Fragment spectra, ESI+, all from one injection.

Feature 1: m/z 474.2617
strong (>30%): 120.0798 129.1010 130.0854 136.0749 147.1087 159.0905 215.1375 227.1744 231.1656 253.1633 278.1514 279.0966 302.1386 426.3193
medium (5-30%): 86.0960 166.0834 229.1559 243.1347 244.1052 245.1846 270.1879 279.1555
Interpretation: By mass alone: 136.0749 C8H10NO+, 130.0854 C6H12NO2+, 86.0960 C5H12N+. Possible markers: 136.0749 (tyrosine immonium), 86.0960 (leucine or isoleucine immonium). Retention 4.3 min.

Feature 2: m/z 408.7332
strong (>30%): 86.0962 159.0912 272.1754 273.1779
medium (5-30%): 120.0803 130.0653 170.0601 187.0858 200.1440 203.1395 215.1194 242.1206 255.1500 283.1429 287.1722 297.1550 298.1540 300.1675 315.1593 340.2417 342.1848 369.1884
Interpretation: By mass alone: 159.0912 C10H11N2+, 130.0653 C9H8N+, 120.0803 C8H10N+, 86.0962 C5H12N+. Possible markers: 159.0912 (tryptophan immonium), 86.0962 (leucine or isoleucine immonium). Retention 4.3 min.

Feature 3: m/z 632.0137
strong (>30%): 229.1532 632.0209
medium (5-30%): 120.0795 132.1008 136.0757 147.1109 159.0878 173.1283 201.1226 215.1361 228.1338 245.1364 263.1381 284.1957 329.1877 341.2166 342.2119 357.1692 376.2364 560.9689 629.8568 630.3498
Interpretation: By mass alone: 173.1283 C8H17N2O2+, 136.0757 C8H10NO+. Possible markers: 136.0757 (tyrosine immonium). Retention 4.3 min.

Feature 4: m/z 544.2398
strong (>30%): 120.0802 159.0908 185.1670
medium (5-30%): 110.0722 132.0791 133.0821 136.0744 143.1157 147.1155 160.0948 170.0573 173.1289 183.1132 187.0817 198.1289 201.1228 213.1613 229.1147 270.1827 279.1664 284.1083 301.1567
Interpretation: Best ion formula, uncertain: C26H34N5O8+. This scan alone may not settle the call. Retention 4.3 min.
Peak formulas, by exact mass: 120.0802: C8H10N+; 136.0744: C8H10NO+; 147.1155: C11H15+; 159.0908: C10H11N2+; 173.1289: C8H17N2O2+; 183.1132: C9H15N2O2+; 187.0817: C6H11N4O3+; 201.1228: C9H17N2O3+; 279.1664: C10H23N4O5+; 284.1083: C8H18N3O8+; 301.1567: C20H19N3+•

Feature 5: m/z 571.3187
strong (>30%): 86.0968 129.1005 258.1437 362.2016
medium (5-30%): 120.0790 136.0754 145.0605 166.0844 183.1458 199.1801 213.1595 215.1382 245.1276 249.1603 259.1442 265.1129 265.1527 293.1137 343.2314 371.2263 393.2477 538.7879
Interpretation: By mass alone: 145.0605 C5H9N2O3+, 136.0754 C8H10NO+. Possible markers: 136.0754 (tyrosine immonium). Retention 4.3 min.

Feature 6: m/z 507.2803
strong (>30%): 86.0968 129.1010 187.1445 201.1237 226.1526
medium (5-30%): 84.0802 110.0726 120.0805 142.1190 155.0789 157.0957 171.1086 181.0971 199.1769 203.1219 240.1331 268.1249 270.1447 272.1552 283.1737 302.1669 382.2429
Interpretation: Best ion formula, uncertain: C25H39N4O7+. Retention 4.3 min.
Possible structures for C25H38N4O7 [M+H]+ (probability): CC(C)CC(NC(=O)C(NC(=O)C(N)CCC(=O)O)C(C)C)C(=O)NC(Cc1ccccc1)C(=O)O, p=9%; CCC(C)C(NC(=O)C(N)CCCCNC(=O)CCC(=O)O)C(=O)NC(Cc1ccccc1)C(=O)O (in silico), p=3%; none of these, p=88%
Peak formulas, by exact mass: 84.0802: C5H10N+; 86.0968: C5H12N+; 120.0805: C8H10N+; 129.1010: C6H13N2O+; 181.0971: C9H13N2O2+; 201.1237: C9H17N2O3+; 240.1331: C11H18N3O3+; 270.1447: C12H20N3O4+; 272.1552: C21H20+•; 283.1737: C12H27O7+

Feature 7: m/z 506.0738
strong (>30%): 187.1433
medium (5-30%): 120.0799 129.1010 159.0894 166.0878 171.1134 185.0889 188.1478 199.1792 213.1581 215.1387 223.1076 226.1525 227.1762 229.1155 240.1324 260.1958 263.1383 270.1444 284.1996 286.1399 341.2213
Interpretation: By mass alone: 120.0799 C8H10N+. Possible markers: 120.0799 (phenylalanine immonium). Retention 4.3 min.

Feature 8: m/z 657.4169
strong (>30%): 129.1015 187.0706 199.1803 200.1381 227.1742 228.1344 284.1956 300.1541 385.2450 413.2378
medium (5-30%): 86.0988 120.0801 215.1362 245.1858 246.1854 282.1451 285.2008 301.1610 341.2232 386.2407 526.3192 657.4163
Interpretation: C31H57N6O9+; most likely C31H56N6O9 as [M+H]+. No structure assigned. Retention 4.4 min.
Peak formulas, by exact mass: 120.0801: C8H10N+; 129.1015: C6H13N2O+; 187.0706: C7H11N2O4+; 199.1803: C11H23N2O+; 200.1381: C9H18N3O2+; 227.1742: C12H23N2O2+; 228.1344: C10H18N3O3+; 245.1858: C12H25N2O3+; 246.1854: C16H24NO+; 282.1451: C15H22O5+•; 284.1956: C14H26N3O3+; 300.1541: C13H22N3O5+; 301.1610: C11H21N6O4+; 385.2450: C20H35NO6+•; 386.2407: C19H34N2O6+•; 413.2378: C19H33N4O6+; 657.4163: precursor

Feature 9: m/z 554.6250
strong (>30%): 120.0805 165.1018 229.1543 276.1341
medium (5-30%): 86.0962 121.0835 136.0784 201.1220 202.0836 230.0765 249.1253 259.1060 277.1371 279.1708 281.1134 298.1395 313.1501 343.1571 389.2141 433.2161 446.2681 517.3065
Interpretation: By mass alone: 165.1018 C9H13N2O+, 120.0805 C8H10N+, 86.0962 C5H12N+. Possible markers: 120.0805 (phenylalanine immonium). Retention 4.4 min.

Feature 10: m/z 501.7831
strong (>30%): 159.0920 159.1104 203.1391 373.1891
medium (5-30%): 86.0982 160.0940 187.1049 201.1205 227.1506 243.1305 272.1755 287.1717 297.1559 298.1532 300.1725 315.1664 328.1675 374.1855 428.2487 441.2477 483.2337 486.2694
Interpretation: No confident match or formula. Retention 4.4 min.

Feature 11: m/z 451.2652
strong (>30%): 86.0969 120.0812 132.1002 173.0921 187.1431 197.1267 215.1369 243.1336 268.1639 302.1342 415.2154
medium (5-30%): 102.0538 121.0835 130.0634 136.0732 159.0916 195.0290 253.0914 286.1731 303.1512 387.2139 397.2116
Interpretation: By mass alone: 173.0921 C7H13N2O3+, 159.0916 C10H11N2+. Possible markers: 159.0916 (tryptophan immonium). Retention 4.4 min.

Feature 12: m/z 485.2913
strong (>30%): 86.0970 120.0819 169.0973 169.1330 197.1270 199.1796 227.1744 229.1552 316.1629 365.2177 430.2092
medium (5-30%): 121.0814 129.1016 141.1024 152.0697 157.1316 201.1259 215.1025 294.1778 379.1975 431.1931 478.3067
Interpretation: By mass alone: 169.1330 C9H17N2O+, 152.0697 C8H10NO2+, 129.1016 C6H13N2O+. Retention 4.4 min.

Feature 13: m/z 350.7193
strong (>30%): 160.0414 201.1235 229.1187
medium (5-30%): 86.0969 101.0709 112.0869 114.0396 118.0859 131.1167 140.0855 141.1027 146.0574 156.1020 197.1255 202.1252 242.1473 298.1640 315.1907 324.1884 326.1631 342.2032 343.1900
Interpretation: By mass alone: 118.0859 C5H12NO2+, 112.0869 C5H10N3+, 101.0709 C4H9N2O+. Retention 4.5 min.

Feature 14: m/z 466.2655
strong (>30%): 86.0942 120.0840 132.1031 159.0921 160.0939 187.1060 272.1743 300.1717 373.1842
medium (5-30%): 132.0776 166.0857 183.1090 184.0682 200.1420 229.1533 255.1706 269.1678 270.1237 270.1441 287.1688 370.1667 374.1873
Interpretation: Unknown. Retention 4.5 min.

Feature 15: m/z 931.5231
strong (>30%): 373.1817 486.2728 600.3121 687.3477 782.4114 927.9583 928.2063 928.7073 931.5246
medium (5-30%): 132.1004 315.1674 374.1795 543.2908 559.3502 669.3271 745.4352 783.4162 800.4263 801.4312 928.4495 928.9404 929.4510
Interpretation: C44H71N10O12+; most likely C44H70N10O12 as [M+H]+. No structure assigned. This scan alone may not settle the call. Retention 4.5 min.
Peak formulas, by exact mass: 315.1674: C14H19N8O+; 374.1795: C17H28NO8+; 486.2728: C30H36N3O3+; 687.3477: C36H51N2O11+; 800.4263: C38H58N9O10+; 931.5246: precursor

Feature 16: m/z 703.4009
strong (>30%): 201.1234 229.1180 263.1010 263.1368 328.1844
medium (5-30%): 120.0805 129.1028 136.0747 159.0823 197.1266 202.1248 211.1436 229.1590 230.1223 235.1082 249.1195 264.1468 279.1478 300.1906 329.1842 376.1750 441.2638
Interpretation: Best ion formula, uncertain: C35H55N6O9+. Retention 4.5 min.
Possible structures for C35H54N6O9 [M+H]+ (probability): CCC(C)C(NC(=O)C(CC(=O)O)NC(=O)C(NC(=O)C(N)C(C)C)C(C)CC)C(=O)NC(Cc1ccccc1)C(=O)N1CCCC1C(=O)O (in silico), p=10%; none of these, p=90%
Peak formulas, by exact mass: 120.0805: C8H10N+; 129.1028: C6H13N2O+; 136.0747: C8H10NO+; 197.1266: C8H15N5O+•; 201.1234: C9H17N2O3+; 211.1436: C11H19N2O2+; 229.1590: C16H21O+; 249.1195: C8H17N4O5+; 263.1010: C13H15N2O4+; 263.1368: C12H17N5O2+•; 264.1468: C14H20N2O3+•; 279.1478: C18H19N2O+; 300.1906: C14H26N3O4+; 328.1844: C13H24N6O4+•; 329.1842: C19H25N2O3+

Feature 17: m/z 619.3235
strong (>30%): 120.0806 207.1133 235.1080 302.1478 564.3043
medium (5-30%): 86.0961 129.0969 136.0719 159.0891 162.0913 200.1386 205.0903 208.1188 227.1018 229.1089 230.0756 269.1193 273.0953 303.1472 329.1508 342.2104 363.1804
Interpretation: By mass alone: 120.0806 C8H10N+, 86.0961 C5H12N+. Possible markers: 120.0806 (phenylalanine immonium), 86.0961 (leucine or isoleucine immonium). Retention 4.6 min.

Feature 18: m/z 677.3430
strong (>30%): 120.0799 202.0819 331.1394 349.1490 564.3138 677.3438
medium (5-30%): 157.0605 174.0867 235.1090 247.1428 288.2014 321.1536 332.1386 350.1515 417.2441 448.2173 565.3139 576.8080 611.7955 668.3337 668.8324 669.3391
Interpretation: By mass alone: 174.0867 C6H12N3O3+, 157.0605 C6H9N2O3+, 120.0799 C8H10N+. Possible markers: 120.0799 (phenylalanine immonium). Retention 4.6 min.

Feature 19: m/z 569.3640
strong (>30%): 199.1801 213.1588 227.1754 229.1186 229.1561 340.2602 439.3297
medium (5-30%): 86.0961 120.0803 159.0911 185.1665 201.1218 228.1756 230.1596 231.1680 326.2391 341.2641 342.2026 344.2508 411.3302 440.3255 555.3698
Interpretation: Best ion formula, uncertain: C27H49N6O7+. This scan alone may not settle the call. Retention 4.6 min.
Peak formulas, by exact mass: 86.0961: C5H12N+; 120.0803: C8H10N+; 159.0911: C10H11N2+; 199.1801: C11H23N2O+; 213.1588: C11H21N2O2+; 227.1754: C12H23N2O2+; 229.1186: C11H13N6+; 229.1561: C14H19N3+•; 326.2391: C12H32N5O5+; 439.3297: C26H41N5O+•; 440.3255: C25H40N6O+•

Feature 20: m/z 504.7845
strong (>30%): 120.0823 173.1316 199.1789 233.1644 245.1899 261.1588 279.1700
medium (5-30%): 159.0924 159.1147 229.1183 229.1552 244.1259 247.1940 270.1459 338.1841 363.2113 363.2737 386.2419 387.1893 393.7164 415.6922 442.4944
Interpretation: By mass alone: 173.1316 C13H17+. Retention 4.6 min.

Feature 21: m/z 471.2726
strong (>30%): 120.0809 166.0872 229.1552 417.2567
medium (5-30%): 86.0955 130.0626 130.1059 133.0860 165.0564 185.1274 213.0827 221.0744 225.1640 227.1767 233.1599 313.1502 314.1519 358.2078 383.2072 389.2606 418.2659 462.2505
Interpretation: By mass alone: 133.0860 C6H13O3+, 120.0809 C8H10N+. Possible markers: 120.0809 (phenylalanine immonium). Retention 4.6 min.

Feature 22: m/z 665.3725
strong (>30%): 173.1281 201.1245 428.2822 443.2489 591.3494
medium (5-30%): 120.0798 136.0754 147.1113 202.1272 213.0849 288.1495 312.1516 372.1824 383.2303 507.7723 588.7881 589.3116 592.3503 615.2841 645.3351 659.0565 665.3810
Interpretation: By mass alone: 173.1281 C8H17N2O2+, 136.0754 C8H10NO+. Retention 4.6 min.

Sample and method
Organism or sample type: Homo sapiens
Mass spectrometer: maXis
Study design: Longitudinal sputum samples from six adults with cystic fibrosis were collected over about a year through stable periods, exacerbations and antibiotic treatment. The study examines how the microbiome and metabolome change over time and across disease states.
Clinical group: cystic fibrosis
Extract: ethyl acetate and methanol
Material: sputum
Method: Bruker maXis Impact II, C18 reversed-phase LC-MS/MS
Project: Longitudinal CF Sputum Samples
MassIVE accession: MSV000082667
